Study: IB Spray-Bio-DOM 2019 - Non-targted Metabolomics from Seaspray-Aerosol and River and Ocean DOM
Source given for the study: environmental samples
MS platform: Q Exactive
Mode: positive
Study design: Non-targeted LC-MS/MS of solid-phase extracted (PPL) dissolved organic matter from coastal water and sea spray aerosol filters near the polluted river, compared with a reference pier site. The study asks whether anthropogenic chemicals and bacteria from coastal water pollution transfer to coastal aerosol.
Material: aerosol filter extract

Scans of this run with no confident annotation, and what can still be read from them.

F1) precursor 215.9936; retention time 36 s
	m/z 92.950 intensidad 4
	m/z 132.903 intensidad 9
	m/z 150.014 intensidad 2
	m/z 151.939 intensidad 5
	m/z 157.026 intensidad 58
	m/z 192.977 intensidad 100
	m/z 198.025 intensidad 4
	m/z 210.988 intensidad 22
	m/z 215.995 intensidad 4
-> Reads as inorganic or metal-containing ion. This scan alone may not settle the call. Estimated probability 0.78.

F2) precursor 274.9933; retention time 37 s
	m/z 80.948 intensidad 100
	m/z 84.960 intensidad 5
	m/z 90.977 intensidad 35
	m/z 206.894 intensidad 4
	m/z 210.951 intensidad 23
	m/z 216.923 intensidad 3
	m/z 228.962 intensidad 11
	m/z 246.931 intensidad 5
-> Reads as inorganic or metal-containing ion. Estimated probability 0.65.

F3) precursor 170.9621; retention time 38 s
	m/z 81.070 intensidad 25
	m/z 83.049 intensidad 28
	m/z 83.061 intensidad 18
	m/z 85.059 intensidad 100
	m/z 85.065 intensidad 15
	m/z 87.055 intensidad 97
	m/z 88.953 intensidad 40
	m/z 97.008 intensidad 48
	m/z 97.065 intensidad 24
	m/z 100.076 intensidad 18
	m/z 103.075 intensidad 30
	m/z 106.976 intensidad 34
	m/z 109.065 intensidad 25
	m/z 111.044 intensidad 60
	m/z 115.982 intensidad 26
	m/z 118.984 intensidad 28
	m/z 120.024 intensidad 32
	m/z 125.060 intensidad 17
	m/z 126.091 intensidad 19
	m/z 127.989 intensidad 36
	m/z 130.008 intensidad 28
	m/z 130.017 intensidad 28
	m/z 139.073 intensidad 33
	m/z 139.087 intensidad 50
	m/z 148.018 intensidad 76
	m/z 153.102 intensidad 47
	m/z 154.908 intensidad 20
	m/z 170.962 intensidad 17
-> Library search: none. No formula scored well.
